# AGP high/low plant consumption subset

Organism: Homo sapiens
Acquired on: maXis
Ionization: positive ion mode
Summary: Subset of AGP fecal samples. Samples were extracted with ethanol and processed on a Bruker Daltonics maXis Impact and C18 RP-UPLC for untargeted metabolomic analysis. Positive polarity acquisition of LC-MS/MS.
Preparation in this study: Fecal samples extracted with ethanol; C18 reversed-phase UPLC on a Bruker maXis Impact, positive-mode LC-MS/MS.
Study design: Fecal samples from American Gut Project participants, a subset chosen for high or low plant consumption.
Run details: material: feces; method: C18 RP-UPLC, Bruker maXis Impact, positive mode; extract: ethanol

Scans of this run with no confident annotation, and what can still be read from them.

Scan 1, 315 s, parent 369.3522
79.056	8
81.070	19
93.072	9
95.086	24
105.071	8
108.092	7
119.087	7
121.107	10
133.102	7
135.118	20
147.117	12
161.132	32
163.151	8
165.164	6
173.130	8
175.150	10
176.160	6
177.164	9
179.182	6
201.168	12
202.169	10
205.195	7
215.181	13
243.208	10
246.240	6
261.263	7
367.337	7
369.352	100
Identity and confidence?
Tentatively Cholesterol, CC(C)CCCC(C)C1CCC2C3CC=C4CC(O)CCC4(C)C3CCC12C or a related isomer (C27H46O, [M+H-H2O]+).

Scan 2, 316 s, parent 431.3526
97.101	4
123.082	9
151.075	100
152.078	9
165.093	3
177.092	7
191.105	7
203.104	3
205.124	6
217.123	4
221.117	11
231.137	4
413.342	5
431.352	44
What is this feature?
Ion C28H47O3+, likely [M+H]+ of C28H46O3; structure open. Estimated probability 0.85.
Annotated peaks: m/z 97.101 C7H13+; m/z 123.082 C8H11O+; m/z 151.075 C9H11O2+; m/z 177.092 C11H13O2+; m/z 205.124 C13H17O2+; m/z 413.342 C28H45O2+; m/z 431.352 C28H47O3+ (precursor)
Chance of each structure for C28H46O3 [M+H]+: Cc1c(O)cc2c(c1C)OC(C)(C(=O)CCC(C)CCCC(C)CCCC(C)C)CC2 (in silico): 0.08; Cc1c(O)cc2c(c1C)OC(C)(CCCC(C)CCCC(C)CCCC(C)C)CC2=O: 0.04; not listed: 0.88

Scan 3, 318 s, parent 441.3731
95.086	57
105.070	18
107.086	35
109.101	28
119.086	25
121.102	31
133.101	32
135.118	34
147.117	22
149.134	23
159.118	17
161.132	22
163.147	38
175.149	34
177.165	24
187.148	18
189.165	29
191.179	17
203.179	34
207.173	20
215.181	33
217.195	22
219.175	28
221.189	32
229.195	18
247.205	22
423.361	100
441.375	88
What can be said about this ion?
The ion is C30H49O2+. Estimated probability 1.00.
Annotated peaks: m/z 95.086 C7H11+; m/z 105.070 C8H9+; m/z 107.086 C8H11+; m/z 109.101 C8H13+; m/z 119.086 C9H11+; m/z 121.102 C9H13+; m/z 133.101 C10H13+; m/z 135.118 C10H15+; m/z 147.117 C11H15+; m/z 149.134 C11H17+; m/z 159.118 C12H15+; m/z 175.149 C13H19+; m/z 177.165 C13H21+; m/z 189.165 C14H21+; m/z 191.179 C14H23+; m/z 215.181 C16H23+; m/z 217.195 C16H25+; m/z 219.175 C15H23O+; m/z 441.375 C30H49O2+ (precursor)

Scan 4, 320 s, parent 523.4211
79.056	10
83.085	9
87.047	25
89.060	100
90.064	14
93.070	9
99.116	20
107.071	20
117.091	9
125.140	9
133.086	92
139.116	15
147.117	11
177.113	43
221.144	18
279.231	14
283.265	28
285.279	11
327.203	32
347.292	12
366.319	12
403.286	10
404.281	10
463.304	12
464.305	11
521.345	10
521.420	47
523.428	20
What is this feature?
Ion formula probably C28H59O8+. Estimated probability 0.83.
Annotated peaks: m/z 79.056 C6H7+; m/z 83.085 C6H11+; m/z 93.070 C7H9+; m/z 107.071 C4H11O3+; m/z 117.091 C6H13O2+; m/z 147.117 C11H15+; m/z 283.265 C18H35O2+; m/z 327.203 C14H31O8+; m/z 523.428 C28H59O8+ (precursor)
Chance of each structure for C28H58O8 [M+H]+: CCCCCCCCCCCCCCOCCOCCOCCOCCOCCOCCOCCO: 0.38; CC(C)(C)OCCCCCCCCCCCCOCCOCCOCCOCCOCCOCCO: 0.03; not listed: 0.59

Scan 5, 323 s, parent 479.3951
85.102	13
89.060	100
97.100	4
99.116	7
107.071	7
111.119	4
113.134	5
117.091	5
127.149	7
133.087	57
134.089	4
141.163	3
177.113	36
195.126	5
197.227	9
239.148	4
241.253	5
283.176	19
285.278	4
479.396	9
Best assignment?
Tentatively 3,6,9,12,15,18-Hexaoxadotriacontan-1-ol, CCCCCCCCCCCCCCOCCOCCOCCOCCOCCOCCO or a related isomer (C26H54O7, [M+H]+). Estimated probability 0.51.
Annotated peaks: m/z 85.102 C6H13+; m/z 99.116 C7H15+; m/z 107.071 C4H11O3+; m/z 113.134 C8H17+; m/z 117.091 C6H13O2+; m/z 127.149 C9H19+; m/z 197.227 C14H29+; m/z 241.253 C16H33O+; m/z 283.176 C12H27O7+; m/z 479.396 C26H55O7+ (precursor)
Chance of each structure for C26H54O7 [M+H]+: 3,6,9,12,15,18-Hexaoxadotriacontan-1-ol, CCCCCCCCCCCCCCOCCOCCOCCOCCOCCOCCO: 0.36; not listed: 0.64

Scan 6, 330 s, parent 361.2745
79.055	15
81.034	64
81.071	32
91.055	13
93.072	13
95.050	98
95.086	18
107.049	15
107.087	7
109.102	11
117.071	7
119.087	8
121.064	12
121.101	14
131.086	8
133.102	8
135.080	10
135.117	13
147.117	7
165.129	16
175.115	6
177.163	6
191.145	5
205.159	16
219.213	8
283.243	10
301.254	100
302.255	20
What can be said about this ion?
Ion formula probably C23H37O3+. Estimated probability 0.78.
Annotated peaks: m/z 79.055 C6H7+; m/z 81.034 C5H5O+; m/z 81.071 C6H9+; m/z 91.055 C7H7+; m/z 95.050 C6H7O+; m/z 95.086 C7H11+; m/z 107.049 C7H7O+; m/z 109.102 C8H13+; m/z 117.071 C9H9+; m/z 119.087 C9H11+; m/z 131.086 C10H11+; m/z 133.102 C10H13+; m/z 135.080 C9H11O+; m/z 135.117 C10H15+; m/z 147.117 C11H15+; m/z 165.129 C11H17O+; m/z 191.145 C13H19O+; m/z 205.159 C14H21O+; m/z 283.243 C21H31+; m/z 301.254 C21H33O+

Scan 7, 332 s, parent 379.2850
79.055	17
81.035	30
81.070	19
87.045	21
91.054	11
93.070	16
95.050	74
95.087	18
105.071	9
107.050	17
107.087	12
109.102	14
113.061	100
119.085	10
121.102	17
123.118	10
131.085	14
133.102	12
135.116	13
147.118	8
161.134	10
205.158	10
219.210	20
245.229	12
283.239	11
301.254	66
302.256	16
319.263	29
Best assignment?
Tentatively Persenone A, CCCCCC=CCC=CCCCCCC=CC(=O)CC(O)COC(C)=O or a related isomer (C23H38O4, [M+H]+). Estimated probability 0.52.
Annotated peaks: m/z 79.055 C6H7+; m/z 81.035 C5H5O+; m/z 81.070 C6H9+; m/z 87.045 C4H7O2+; m/z 91.054 C7H7+; m/z 93.070 C7H9+; m/z 95.050 C6H7O+; m/z 105.071 C8H9+; m/z 107.050 C7H7O+; m/z 109.102 C8H13+; m/z 113.061 C6H9O2+; m/z 121.102 C9H13+; m/z 123.118 C9H15+; m/z 133.102 C10H13+; m/z 147.118 C11H15+; m/z 301.254 C21H33O+
Chance of each structure for C23H38O4 [M+H]+: Persenone A, CCCCCC=CCC=CCCCCCC=CC(=O)CC(O)COC(C)=O: 0.52; not listed: 0.48

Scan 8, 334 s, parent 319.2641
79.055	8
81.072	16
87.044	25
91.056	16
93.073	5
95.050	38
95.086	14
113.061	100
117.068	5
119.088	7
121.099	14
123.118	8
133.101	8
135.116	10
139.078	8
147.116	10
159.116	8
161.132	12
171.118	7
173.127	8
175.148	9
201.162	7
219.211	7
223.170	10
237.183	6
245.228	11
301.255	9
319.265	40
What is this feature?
Ion formula probably C21H35O2+. This ion alone may not settle the call.

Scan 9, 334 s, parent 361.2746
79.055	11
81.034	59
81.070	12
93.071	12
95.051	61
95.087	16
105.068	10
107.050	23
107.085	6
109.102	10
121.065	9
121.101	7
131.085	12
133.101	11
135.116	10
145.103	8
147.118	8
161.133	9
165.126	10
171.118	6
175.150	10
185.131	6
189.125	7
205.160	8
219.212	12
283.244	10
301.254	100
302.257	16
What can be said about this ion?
Ion formula probably C23H37O3+. Estimated probability 0.78.
Annotated peaks: m/z 79.055 C6H7+; m/z 81.034 C5H5O+; m/z 81.070 C6H9+; m/z 93.071 C7H9+; m/z 95.051 C6H7O+; m/z 107.050 C7H7O+; m/z 107.085 C8H11+; m/z 109.102 C8H13+; m/z 121.065 C8H9O+; m/z 121.101 C9H13+; m/z 133.101 C10H13+; m/z 145.103 C11H13+; m/z 147.118 C11H15+; m/z 161.133 C12H17+; m/z 171.118 C13H15+; m/z 175.150 C13H19+; m/z 205.160 C14H21O+; m/z 219.212 C16H27+; m/z 283.244 C21H31+; m/z 301.254 C21H33O+

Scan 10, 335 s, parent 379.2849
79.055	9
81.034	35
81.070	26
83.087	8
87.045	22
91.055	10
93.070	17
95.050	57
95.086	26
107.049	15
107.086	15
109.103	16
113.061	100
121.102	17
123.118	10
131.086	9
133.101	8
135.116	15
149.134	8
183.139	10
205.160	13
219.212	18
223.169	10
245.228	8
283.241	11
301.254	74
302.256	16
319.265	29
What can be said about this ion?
Tentatively Persenone A, CCCCCC=CCC=CCCCCCC=CC(=O)CC(O)COC(C)=O or a related isomer (C23H38O4, [M+H]+). Estimated probability 0.52.
Annotated peaks: m/z 79.055 C6H7+; m/z 81.034 C5H5O+; m/z 81.070 C6H9+; m/z 87.045 C4H7O2+; m/z 91.055 C7H7+; m/z 93.070 C7H9+; m/z 95.050 C6H7O+; m/z 95.086 C7H11+; m/z 107.049 C7H7O+; m/z 107.086 C8H11+; m/z 109.103 C8H13+; m/z 113.061 C6H9O2+; m/z 121.102 C9H13+; m/z 123.118 C9H15+; m/z 131.086 C10H11+; m/z 133.101 C10H13+; m/z 135.116 C10H15+; m/z 183.139 C11H19O2+; m/z 205.160 C14H21O+; m/z 219.212 C16H27+; m/z 223.169 C14H23O2+; m/z 245.228 C18H29+; m/z 301.254 C21H33O+; m/z 319.265 C21H35O2+
Chance of each structure for C23H38O4 [M+H]+: Persenone A, CCCCCC=CCC=CCCCCCC=CC(=O)CC(O)COC(C)=O: 0.52; not listed: 0.48

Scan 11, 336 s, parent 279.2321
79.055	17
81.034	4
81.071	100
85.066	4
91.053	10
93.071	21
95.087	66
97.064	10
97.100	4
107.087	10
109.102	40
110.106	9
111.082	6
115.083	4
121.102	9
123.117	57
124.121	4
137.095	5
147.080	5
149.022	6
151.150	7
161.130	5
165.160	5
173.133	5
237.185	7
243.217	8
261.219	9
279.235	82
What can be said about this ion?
Fragments with one fitting formula: 123.117 C9H15+, 121.102 C9H13+, 109.102 C8H13+, 79.055 C6H7+.

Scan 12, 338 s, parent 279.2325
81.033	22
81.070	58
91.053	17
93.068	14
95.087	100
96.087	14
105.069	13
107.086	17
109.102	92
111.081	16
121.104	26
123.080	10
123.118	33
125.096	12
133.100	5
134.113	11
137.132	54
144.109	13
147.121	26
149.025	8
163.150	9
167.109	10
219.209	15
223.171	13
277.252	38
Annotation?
Mass differences fit C4H8 to 223.171. Fragments with one fitting formula: 125.096 C8H13O+, 111.081 C7H11O+, 109.102 C8H13+, 107.086 C8H11+, 81.033 C5H5O+.

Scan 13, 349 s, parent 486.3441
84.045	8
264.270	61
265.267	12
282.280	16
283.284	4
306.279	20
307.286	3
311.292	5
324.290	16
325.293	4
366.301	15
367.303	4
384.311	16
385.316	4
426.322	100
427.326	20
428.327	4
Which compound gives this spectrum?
The ion is C26H48NO7+.

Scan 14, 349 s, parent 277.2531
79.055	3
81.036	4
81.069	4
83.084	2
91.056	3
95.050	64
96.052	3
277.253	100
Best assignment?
Ion C19H33O+, likely [M+H]+ of C19H32O; structure open. This scan alone may not settle the call. Estimated probability 0.90.
Annotated peaks: m/z 79.055 C6H7+; m/z 81.069 C6H9+; m/z 95.050 C6H7O+; m/z 277.253 C19H33O+ (precursor)
Chance of each structure for C19H32O [M+H]+: 3-tridecylphenol, CCCCCCCCCCCCCc1cccc(O)c1: 0.34; 2-[(E)-pentadec-1-enyl]furan, CCCCCCCCCCCCCC=Cc1ccco1: 0.09; not listed: 0.57

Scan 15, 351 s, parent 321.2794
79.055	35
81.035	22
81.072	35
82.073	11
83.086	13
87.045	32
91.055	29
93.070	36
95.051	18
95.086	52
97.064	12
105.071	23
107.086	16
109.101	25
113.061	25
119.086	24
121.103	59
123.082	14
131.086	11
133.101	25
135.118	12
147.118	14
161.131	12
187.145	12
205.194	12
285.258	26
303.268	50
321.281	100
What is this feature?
Tentatively the lipid FA 21:3 (C21H36O2, [M+H]+). Estimated probability 0.56.
Annotated peaks: m/z 79.055 C6H7+; m/z 83.086 C6H11+; m/z 87.045 C4H7O2+; m/z 91.055 C7H7+; m/z 93.070 C7H9+; m/z 95.086 C7H11+; m/z 97.064 C6H9O+; m/z 105.071 C8H9+; m/z 107.086 C8H11+; m/z 109.101 C8H13+; m/z 119.086 C9H11+; m/z 121.103 C9H13+; m/z 123.082 C8H11O+; m/z 131.086 C10H11+; m/z 133.101 C10H13+; m/z 135.118 C10H15+; m/z 147.118 C11H15+; m/z 285.258 C21H33+; m/z 321.281 C21H37O2+ (precursor)
